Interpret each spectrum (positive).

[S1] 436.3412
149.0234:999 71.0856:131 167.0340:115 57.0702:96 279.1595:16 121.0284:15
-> Likely formula C26H42O4 ([M+NH4]+, ion C26H46NO4+). Class: Benzene and substituted derivatives. RT = 0.2 min.
Ranked candidates for C26H42O4 [M+NH4]+: Dinonyl phthalate, CCCCCCCCCOC(=O)c1ccccc1C(=O)OCCCCCCCCC, p=11% | Octyl decyl phthalate, CCCCCCCCCCOC(=O)c1ccccc1C(=O)OCCCCCCCC, p=5% | 1-O-heptyl 2-O-undecyl benzene-1,2-dicarboxylate, CCCCCCCCCCCOC(=O)c1ccccc1C(=O)OCCCCCCC, p=4% | bis(2-ethylheptyl) benzene-1,2-dicarboxylate, CCCCCC(CC)COC(=O)c1ccccc1C(=O)OCC(CC)CCCCC, p=3% | something else, p=77%
Peak assignments: m/z 167.0340 C8H7O4+ | m/z 149.0234 C8H5O3+ | m/z 71.0856 C5H11+ | m/z 57.0702 C4H9+

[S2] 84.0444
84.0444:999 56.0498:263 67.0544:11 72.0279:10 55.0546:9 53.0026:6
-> Likely formula C4H5NO ([M+H]+, ion C4H6NO+). RT = 0.2 min.
Peak assignments: m/z 84.0444 C4H6NO+ precursor | m/z 56.0498 C3H6N+ loss of CO

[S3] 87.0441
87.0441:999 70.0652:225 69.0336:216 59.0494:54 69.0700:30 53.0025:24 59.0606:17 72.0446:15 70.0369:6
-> Losses from the precursor: H2O to 69.0336, CO to 59.0494. Fragments with one fitting formula: 69.0336 C4H5O+, 59.0494 C3H7O+. Formula: undetermined. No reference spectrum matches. RT = 0.2 min

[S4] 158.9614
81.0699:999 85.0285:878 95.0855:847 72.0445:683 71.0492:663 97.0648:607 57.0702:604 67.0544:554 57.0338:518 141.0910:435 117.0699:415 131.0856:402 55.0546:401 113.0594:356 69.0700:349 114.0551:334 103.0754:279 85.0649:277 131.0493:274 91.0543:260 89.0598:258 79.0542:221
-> Reads as iron adduct ion (FeC3H5NO3+). A better scan would help confirm this. RT = 0.2 min

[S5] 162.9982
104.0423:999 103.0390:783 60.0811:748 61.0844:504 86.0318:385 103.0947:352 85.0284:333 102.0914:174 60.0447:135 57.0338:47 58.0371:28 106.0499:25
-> Formula: undetermined. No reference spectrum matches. RT = 0.2 min

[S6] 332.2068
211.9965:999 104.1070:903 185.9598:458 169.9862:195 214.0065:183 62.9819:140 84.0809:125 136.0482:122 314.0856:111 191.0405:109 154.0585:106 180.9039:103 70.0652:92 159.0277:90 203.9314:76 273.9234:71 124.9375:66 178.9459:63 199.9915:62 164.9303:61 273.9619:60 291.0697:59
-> Ion formula probably C16H30NO6+. The call may need more than this one scan. Some main peaks are unassigned, so the spectrum may be mixed. RT = 0.2 min

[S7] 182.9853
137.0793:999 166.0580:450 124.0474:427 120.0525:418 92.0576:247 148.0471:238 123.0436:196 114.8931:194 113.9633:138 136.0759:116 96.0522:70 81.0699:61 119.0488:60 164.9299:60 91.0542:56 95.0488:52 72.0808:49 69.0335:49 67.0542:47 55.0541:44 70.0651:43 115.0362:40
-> Reads as inorganic or metal-containing ion. A better scan would help confirm this. RT = 0.2 min

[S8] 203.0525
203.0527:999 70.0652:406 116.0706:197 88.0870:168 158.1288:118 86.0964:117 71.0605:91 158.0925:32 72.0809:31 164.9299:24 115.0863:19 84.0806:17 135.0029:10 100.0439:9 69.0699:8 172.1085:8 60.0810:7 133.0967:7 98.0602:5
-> Fragments with one fitting formula: 71.0605 C3H7N2+. Formula: undetermined. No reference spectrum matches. RT = 0.3 min

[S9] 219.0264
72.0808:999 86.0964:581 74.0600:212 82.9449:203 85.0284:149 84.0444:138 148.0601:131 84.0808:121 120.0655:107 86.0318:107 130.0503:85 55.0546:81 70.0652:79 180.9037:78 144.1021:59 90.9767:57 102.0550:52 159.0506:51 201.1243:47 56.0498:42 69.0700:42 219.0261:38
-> Fragments with one fitting formula: 130.0503 C5H8NO3+, 102.0550 C4H8NO2+, 85.0284 C4H5O2+, 84.0444 C4H6NO+, 74.0600 C3H8NO+, 70.0652 C4H8N+. Formula: undetermined. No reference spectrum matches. RT = 0.3 min

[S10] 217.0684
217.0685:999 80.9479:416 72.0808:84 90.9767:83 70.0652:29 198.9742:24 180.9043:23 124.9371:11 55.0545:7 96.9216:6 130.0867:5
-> Reads as inorganic or metal-containing ion. A better scan would help confirm this. RT = 0.3 min

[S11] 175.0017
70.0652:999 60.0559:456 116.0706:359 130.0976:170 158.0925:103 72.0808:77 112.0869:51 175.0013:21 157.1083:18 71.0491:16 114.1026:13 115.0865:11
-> Ion formula probably C5H4KN4O+. Another ion of the same compound would help confirm this. Some main peaks are unassigned, so the spectrum may be mixed. RT = 0.3 min

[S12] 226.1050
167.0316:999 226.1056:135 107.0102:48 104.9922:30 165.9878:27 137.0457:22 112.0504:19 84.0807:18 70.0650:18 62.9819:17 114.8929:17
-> Likely Acetylcarnitine, CC(=O)OC(CC(=O)O)C[N+](C)(C)C (C9H17NO4, [M+Na]+). RT = 0.3 min.
Ranked candidates for C9H18NO4 [M+Na]+: Acetylcarnitine, CC(=O)OC(CC(=O)O)C[N+](C)(C)C, p=78% | something else, p=22%
Peak assignments: m/z 226.1056 C9H17NNaO4+ precursor | m/z 167.0316 C6H8NaO4+ loss of C3H9N | m/z 107.0102 C4H4NaO2+

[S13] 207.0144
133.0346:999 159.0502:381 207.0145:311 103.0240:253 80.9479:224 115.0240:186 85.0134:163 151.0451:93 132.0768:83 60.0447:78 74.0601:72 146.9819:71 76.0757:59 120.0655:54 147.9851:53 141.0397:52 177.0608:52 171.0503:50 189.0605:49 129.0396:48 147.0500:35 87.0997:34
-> Formula: undetermined. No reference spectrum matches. RT = 0.3 min

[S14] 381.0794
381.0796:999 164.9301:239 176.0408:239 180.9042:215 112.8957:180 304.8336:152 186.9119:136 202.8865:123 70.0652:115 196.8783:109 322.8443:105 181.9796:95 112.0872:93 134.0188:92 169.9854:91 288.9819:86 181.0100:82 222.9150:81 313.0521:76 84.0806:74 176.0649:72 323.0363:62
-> Reads as inorganic or metal-containing ion. A better scan would help confirm this. RT = 0.3 min

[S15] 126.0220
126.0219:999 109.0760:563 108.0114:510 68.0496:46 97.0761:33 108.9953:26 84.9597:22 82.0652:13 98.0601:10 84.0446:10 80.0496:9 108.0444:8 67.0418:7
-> Best structure, with high confidence: Taurine, NCCS(=O)(=O)O (C2H7NO3S, [M+H]+). RT = 0.3 min

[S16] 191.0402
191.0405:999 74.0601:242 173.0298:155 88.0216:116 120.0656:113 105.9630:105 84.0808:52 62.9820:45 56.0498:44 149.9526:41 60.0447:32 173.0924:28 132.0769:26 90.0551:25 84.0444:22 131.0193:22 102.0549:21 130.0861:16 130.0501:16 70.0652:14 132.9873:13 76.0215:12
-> Losses from the precursor: H2O to 173.0298. Fragments with one fitting formula: 120.0656 C4H10NO3+. Formula: undetermined. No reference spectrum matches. RT = 0.3 min

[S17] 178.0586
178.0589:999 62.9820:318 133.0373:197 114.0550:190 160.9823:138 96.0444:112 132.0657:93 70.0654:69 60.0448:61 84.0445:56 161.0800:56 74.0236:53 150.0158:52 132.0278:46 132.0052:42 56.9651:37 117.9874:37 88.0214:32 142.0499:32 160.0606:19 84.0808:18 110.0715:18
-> The ion is C6H9N3NaO2+. Class: Carboxylic acids and derivatives. RT = 0.3 min.
Peak assignments: m/z 178.0589 C6H9N3NaO2+ precursor | m/z 133.0373 C5H6N2NaO+ loss of CH3NO | m/z 132.0052 C5H3NNaO2+ loss of CH6N2 | m/z 114.0550 C5H8NO2+ loss of CHN2Na | m/z 110.0715 C5H8N3+ loss of CHNaO2 | m/z 96.0444 C5H6NO+ loss of CH3N2NaO | m/z 84.0445 C4H6NO+ loss of C2H3N2NaO | m/z 74.0236 C2H4NO2+ | m/z 70.0654 C4H8N+ | m/z 60.0448 C2H6NO+

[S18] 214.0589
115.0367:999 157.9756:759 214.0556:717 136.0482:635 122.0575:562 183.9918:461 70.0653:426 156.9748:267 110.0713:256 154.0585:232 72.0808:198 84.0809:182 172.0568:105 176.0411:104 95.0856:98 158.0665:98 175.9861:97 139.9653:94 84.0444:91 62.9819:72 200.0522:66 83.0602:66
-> The ion is C6H13KN3O3+. Another ion of the same compound would help confirm this. RT = 0.3 min

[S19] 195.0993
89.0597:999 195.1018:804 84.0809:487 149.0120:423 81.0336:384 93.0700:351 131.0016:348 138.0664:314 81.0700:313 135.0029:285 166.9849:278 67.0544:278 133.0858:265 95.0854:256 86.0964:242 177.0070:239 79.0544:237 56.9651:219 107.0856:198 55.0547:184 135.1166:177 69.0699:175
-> Fragments with one fitting formula: 138.0664 C6H8N3O+, 133.0858 C6H13O3+, 95.0854 C7H11+, 89.0597 C4H9O2+, 86.0964 C5H12N+, 84.0809 C5H10N+, 81.0700 C6H9+, 69.0699 C5H9+, 67.0544 C5H7+, 55.0547 C4H7+. Possible markers: 133.0858 (polyethylene glycol unit), 89.0597 (polyethylene glycol unit), 86.0964 (leucine or isoleucine immonium). Formula: undetermined. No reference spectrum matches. RT = 0.4 min

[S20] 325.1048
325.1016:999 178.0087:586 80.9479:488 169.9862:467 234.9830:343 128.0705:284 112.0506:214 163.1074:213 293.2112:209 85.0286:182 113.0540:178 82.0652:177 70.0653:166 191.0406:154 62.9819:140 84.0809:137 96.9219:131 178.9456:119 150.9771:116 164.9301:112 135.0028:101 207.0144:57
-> Fragments with one fitting formula: 163.1074 C6H15N2O3+, 128.0705 C6H10NO2+, 112.0506 C4H6N3O+, 85.0286 C4H5O2+, 84.0809 C5H10N+, 82.0652 C5H8N+, 70.0653 C4H8N+. Possible markers: 84.0809 (lysine or pipecolate immonium), 70.0653 (proline immonium). Formula: undetermined. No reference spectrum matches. RT = 0.4 min

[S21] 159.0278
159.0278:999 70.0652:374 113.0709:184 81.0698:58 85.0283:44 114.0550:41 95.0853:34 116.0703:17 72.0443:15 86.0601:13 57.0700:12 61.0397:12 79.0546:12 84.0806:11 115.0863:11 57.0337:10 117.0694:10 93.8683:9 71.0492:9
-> Ion formula probably C5H4N4NaO+. Possibly formed in the source. RT = 0.4 min

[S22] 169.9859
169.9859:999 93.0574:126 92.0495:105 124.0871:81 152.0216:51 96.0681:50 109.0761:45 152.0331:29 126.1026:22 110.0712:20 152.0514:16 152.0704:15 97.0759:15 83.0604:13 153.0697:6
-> Formula: undetermined. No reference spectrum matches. RT = 0.4 min

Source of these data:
Sample origin: Mus musculus
MS platform: Q Exactive
Preparation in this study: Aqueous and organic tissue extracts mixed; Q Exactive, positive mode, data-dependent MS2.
Extract: aqueous and organic extracts mixed
Method: Q Exactive, positive mode, ddMS2
Material: oesophagus tissue
Study: Mice GIMap Oesophagus Positive
Accession: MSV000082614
